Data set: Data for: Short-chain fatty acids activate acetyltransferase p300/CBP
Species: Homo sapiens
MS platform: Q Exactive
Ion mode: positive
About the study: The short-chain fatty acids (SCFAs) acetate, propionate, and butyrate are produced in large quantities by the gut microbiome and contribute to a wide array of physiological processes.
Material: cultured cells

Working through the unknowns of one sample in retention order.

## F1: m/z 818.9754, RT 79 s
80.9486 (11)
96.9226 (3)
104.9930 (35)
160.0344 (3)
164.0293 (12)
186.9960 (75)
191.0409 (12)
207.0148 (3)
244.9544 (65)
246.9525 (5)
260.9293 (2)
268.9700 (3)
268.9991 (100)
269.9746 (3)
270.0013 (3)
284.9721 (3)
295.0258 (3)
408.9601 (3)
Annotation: Probably not a sample metabolite as such: salt cluster ion, C18H27O18ClNa11+.

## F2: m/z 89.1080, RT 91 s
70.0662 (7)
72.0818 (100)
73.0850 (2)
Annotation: Likely formula C4H12N2 ([M+H]+, ion C4H13N2+). Likely class: Organonitrogen compounds.
Annotated peaks: 72.0818 = C4H10N+ (NH3 lost)
Ranked candidates for C4H12N2 [M+H]+: Putrescine, NCCCCN (21%); 1,1-Dimethylethylenediamine, CN(C)CCN (5%); N-Ethylethylenediamine, CCNCCN (3%); none of these (71%)

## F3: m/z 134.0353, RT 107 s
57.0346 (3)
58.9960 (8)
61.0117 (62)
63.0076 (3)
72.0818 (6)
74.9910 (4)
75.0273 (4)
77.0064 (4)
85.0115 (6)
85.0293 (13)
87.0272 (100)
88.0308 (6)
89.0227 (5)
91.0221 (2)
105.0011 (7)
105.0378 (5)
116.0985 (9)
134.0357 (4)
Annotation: Likely formula C5H8O2S ([M+H]+, ion C5H9O2S+). What was isolated is the M+1 isotope of that ion.

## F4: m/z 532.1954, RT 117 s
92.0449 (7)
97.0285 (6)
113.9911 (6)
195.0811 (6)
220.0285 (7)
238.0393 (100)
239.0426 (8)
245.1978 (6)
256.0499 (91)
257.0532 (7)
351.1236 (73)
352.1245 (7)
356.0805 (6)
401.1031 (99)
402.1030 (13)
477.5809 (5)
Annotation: Formula candidates: C22H34N3O10S+ 0.10. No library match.

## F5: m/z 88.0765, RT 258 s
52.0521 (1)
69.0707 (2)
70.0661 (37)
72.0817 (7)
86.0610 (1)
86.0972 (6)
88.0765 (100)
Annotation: Best ion formula, uncertain: C4H10NO+.
Annotated peaks: 70.0661 = C4H8N+ (H2O lost); 88.0765 = C4H10NO+ (precursor)

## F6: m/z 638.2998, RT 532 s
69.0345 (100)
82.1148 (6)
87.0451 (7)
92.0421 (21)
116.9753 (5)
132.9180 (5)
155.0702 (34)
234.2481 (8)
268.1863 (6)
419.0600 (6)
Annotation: Small ions: 87.0451 C4H7O2+, 69.0345 C4H5O+. No formula scored well. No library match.

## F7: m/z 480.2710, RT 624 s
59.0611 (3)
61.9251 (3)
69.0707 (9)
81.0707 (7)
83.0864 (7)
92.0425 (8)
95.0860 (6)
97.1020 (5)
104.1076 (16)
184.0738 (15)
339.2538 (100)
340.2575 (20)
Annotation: Best ion formula, uncertain: C22H43NO8P+. Likely class: Glycerophospholipids.
Annotated peaks: 69.0707 = C5H9+; 81.0707 = C6H9+; 83.0864 = C6H11+; 95.0860 = C7H11+; 97.1020 = C7H13+; 104.1076 = C5H14NO+; 184.0738 = C5H15NO4P+; 339.2538 = C20H35O4+

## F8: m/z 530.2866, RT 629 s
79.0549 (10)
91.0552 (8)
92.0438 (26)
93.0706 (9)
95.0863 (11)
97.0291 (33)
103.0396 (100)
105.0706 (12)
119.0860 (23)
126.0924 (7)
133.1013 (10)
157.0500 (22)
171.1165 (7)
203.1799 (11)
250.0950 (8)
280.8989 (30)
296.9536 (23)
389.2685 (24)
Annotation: Best ion formula, uncertain: C26H45NO8P+. Likely class: Glycerophospholipids. A better scan would help confirm this.
Annotated peaks: 79.0549 = C6H7+; 91.0552 = C7H7+; 93.0706 = C7H9+; 95.0863 = C7H11+; 97.0291 = C5H5O2+; 103.0396 = C4H7O3+; 105.0706 = C8H9+; 119.0860 = C9H11+; 126.0924 = C7H12NO+; 133.1013 = C10H13+; 157.0500 = C7H9O4+; 171.1165 = C13H15+; 203.1799 = C15H23+; 389.2685 = C24H37O4+

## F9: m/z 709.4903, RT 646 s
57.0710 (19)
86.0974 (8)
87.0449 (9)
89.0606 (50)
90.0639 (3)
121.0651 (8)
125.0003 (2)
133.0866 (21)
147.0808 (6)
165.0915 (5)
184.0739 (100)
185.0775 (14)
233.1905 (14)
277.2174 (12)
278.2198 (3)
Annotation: Small ions: 89.0606 C4H9O2+, 87.0449 C4H7O2+, 86.0974 C5H12N+, 57.0710 C4H9+. No formula scored well. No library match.

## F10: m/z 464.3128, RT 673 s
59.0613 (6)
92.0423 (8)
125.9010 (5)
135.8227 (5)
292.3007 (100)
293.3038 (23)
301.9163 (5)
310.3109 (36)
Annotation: Likely formula C23H46NO6P ([M+H]+, ion C23H47NO6P+). Likely class: Glycerophospholipids. A better scan would help confirm this.
Annotated peaks: 292.3007 = C20H38N+; 310.3109 = C20H40NO+
Ranked candidates for C23H46NO6P [M+H]+: CCCCCC=CCC=CCCCCCCCCNCCOP(=O)(O)OCC(O)CO (in silico) (11%); none of these (89%)

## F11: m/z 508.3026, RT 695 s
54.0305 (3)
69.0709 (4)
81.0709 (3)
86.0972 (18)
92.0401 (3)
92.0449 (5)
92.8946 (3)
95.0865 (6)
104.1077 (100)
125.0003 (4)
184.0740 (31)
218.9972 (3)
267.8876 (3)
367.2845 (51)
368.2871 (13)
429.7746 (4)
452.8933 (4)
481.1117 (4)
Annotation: The ion is C24H47NO8P+. A better scan would help confirm this.
Annotated peaks: 86.0972 = C5H12N+; 95.0865 = C7H11+; 104.1077 = C5H14NO+; 184.0740 = C5H15NO4P+; 367.2845 = C22H39O4+

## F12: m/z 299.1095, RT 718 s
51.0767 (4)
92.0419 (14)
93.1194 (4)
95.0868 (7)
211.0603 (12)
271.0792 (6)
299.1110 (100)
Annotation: Best ion formula, uncertain: C12H20NaO7+.
Annotated peaks: 95.0868 = C7H11+; 211.0603 = C10H11O5+ (C2H9NaO2 lost); 271.0792 = C10H16NaO7+ (C2H4 lost); 299.1110 = C12H20NaO7+ (precursor)

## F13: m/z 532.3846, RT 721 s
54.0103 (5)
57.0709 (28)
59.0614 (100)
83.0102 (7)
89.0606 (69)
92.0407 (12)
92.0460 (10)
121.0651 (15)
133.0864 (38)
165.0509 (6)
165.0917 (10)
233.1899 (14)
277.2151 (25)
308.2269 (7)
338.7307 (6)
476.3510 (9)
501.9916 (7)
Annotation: Small ions: 89.0606 C4H9O2+, 59.0614 C2H7N2+, 57.0709 C4H9+. No formula scored well. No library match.

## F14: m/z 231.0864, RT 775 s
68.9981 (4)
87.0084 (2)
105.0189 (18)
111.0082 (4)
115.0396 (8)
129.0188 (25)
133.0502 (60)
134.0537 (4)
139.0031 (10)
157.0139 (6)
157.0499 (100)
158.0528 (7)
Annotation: Likely formula C10H14O6 ([M+H]+, ion C10H15O6+).
Annotated peaks: 68.9981 = C3HO2+; 105.0189 = C3H5O4+; 115.0396 = C5H7O3+; 129.0188 = C5H5O4+; 133.0502 = C5H9O4+ (C5H6O2 lost); 157.0139 = C6H5O5+ (C4H10O lost); 157.0499 = C7H9O4+ (C3H6O2 lost)
Ranked candidates: 5-ethoxy-3-ethoxycarbonyl-3-hydroxy-5-oxopentanoic acid, CCOC(=O)CC(O)(CC(=O)O)C(=O)OCC as [M+H-H2O]+ (7%); CCOC(=O)CC(=O)CC(=O)C(=O)OCC as [M+H]+ (in silico) (6%); CCOC(=O)CC(O)(CC(=O)OCC)C(=O)O as [M+H-H2O]+ (5%); none of these (82%)

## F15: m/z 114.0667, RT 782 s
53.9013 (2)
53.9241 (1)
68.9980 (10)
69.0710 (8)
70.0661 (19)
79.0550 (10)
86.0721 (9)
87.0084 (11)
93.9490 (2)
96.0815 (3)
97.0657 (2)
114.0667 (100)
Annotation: Likely formula C4H7N3O ([M+H]+, ion C4H8N3O+).
